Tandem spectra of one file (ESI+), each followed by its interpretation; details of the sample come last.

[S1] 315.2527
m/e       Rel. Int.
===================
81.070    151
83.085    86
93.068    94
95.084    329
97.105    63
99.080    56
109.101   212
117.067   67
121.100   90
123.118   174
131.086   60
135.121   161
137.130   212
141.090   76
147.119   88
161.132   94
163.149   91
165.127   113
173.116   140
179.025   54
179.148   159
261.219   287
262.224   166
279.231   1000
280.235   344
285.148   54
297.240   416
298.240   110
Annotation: C18H35O4+; most likely C18H34O4 as [M+H]+. No structure assigned. A better scan would help confirm this. Estimated probability 0.72. RT 6.1 min.
Annotated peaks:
297.240 C18H33O3+ (loss of H2O)
279.231 C18H31O2+ (loss of 2 H2O)
173.116 C9H17O3+
165.127 C11H17O+
161.132 C12H17+
141.090 C8H13O2+
121.100 C9H13+
109.101 C8H13+
99.080 C6H11O+
95.084 C7H11+
83.085 C6H11+
81.070 C6H9+

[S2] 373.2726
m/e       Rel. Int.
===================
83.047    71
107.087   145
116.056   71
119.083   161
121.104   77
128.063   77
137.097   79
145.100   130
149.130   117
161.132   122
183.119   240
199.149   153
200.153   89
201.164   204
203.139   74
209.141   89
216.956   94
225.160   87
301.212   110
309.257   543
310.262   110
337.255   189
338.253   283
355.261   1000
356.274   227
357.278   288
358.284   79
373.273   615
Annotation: Ion formula C24H37O3+; adduct and structure open. RT 6.2 min.

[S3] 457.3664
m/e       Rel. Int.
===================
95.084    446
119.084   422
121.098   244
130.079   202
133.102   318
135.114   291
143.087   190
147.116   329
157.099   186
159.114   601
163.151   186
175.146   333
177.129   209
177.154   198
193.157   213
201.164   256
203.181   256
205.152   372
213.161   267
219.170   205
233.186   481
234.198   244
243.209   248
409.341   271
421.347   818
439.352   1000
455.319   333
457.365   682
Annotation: Ion formula C30H49O3+; adduct and structure open. RT 6.4 min.

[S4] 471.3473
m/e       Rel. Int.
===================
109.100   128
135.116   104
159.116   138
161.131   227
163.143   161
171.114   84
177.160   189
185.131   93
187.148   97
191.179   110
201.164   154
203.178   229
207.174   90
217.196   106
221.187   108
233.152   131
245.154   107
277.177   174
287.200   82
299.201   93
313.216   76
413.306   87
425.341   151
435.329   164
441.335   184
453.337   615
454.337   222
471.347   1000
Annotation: Ion formula C30H47O4+; adduct and structure open. A better scan would help confirm this. RT 6.0 min.

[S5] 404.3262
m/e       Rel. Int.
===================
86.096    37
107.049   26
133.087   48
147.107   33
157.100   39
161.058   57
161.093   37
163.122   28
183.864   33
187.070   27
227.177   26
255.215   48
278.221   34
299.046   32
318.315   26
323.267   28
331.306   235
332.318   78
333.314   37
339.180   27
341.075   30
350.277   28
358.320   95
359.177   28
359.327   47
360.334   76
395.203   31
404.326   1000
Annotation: Tentative composition C24H42N3O2+. A better scan would help confirm this. Estimated probability 0.78. RT 6.4 min.
Annotated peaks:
404.326 precursor
360.334 C23H42N3+ (loss of CO2)
359.327 C23H41N3+•
358.320 C23H40N3+ (loss of CH2O2)
350.277 C20H36N3O2+ (loss of C4H6)
333.314 C23H41O+ (loss of CHN3O)
332.318 C22H40N2+•
323.267 C19H35N2O2+ (loss of C5H7N)
318.315 C22H40N+ (loss of C2H2N2O2)
278.221 C16H28N3O+
163.122 C10H15N2+
161.058 C8H7N3O+•
157.100 C12H13+
107.049 C7H7O+
86.096 C5H12N+

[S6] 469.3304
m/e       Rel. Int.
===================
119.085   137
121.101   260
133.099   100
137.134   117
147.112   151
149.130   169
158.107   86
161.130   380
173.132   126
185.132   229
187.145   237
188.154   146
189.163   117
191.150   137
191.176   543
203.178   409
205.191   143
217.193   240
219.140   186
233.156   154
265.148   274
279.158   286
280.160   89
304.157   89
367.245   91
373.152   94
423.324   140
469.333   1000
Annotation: Losses from the precursor: CH2O2 to 423.324. Low-mass fragments fit 173.132 C13H17+, 147.112 C6H15N2O2+, 121.101 C9H13+, 119.085 C9H11+. Formula: undetermined. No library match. RT 6.2 min.

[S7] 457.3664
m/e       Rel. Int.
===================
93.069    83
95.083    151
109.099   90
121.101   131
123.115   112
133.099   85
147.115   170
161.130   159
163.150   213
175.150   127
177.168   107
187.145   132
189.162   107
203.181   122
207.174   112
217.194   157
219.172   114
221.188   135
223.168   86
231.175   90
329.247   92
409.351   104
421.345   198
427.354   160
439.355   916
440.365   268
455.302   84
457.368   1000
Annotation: Ion formula C30H49O3+; adduct and structure open. A better scan would help confirm this. Estimated probability 0.98. RT 6.0 min.
Annotated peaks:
457.368 precursor
439.355 C30H47O2+ (loss of H2O)
427.354 C29H47O2+ (loss of CH2O)
421.345 C30H45O+ (loss of 2 H2O)
329.247 C22H33O2+
223.168 C14H23O2+
221.188 C15H25O+
217.194 C16H25+
207.174 C14H23O+
189.162 C14H21+
121.101 C9H13+
93.069 C7H9+

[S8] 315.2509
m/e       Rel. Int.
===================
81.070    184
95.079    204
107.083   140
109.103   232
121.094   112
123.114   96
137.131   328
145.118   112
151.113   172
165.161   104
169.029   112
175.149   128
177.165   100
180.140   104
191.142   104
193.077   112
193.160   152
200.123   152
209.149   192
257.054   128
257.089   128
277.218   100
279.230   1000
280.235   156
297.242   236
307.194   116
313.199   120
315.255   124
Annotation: Tentative composition C18H35O4+. Some main peaks are unassigned, so the spectrum may be mixed. RT 6.1 min.

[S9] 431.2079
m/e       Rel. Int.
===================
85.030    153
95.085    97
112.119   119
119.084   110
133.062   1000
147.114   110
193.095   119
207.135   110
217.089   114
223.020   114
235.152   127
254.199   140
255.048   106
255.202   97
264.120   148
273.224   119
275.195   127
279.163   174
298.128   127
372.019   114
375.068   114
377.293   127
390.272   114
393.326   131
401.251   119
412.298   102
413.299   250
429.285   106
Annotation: Tentative composition C24H31O7+. A better scan would help confirm this. Some main peaks are unassigned, so the spectrum may be mixed. RT 6.0 min.

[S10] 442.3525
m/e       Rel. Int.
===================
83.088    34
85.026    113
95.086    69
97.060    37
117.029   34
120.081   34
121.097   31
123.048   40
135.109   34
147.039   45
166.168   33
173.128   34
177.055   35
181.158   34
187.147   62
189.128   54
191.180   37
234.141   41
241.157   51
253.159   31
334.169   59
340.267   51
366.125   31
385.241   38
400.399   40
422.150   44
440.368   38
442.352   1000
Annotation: Tentative composition C25H48NO5+. A better scan would help confirm this. RT 6.1 min.

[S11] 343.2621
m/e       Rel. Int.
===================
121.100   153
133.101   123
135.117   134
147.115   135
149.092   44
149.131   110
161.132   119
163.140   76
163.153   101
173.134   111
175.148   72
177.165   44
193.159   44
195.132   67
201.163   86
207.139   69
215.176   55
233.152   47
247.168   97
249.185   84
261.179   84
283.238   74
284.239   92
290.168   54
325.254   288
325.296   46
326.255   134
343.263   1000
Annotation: Ion formula C23H35O2+; adduct and structure open. RT 6.2 min.

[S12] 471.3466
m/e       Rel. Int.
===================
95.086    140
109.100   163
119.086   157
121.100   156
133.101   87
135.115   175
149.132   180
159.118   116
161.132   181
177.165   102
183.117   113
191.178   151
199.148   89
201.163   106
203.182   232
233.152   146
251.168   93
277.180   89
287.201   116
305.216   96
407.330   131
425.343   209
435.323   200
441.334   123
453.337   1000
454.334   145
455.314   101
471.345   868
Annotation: Ion formula C30H47O4+; adduct and structure open. RT 6.0 min.

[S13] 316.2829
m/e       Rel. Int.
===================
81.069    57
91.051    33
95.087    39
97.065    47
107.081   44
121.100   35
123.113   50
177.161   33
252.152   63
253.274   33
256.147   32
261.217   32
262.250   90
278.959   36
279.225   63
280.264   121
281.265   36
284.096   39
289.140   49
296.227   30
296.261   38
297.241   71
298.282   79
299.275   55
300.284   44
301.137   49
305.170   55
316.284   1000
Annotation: Tentative composition C18H38NO3+. RT 6.1 min.

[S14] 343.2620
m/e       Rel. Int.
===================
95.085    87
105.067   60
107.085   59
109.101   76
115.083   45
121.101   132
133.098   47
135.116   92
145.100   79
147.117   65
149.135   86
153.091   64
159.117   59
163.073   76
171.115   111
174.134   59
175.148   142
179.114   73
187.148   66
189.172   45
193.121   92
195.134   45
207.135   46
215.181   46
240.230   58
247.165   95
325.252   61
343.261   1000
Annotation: Ion formula C23H35O2+; adduct and structure open. RT 6.1 min.

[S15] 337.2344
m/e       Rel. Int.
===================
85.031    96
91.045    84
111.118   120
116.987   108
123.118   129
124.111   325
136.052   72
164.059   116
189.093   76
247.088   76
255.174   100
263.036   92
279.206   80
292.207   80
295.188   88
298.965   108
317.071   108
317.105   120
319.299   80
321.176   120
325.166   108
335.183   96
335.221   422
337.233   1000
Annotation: Ion formula C18H34NaO4+; adduct and structure open. This ion alone may not settle the call. RT 6.1 min.

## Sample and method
Instrument: maXis
Study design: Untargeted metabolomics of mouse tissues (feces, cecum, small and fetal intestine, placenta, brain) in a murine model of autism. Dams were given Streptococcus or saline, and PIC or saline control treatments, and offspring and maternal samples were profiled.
Run type: pooled QC
Dataset: CalTech murine model autism study
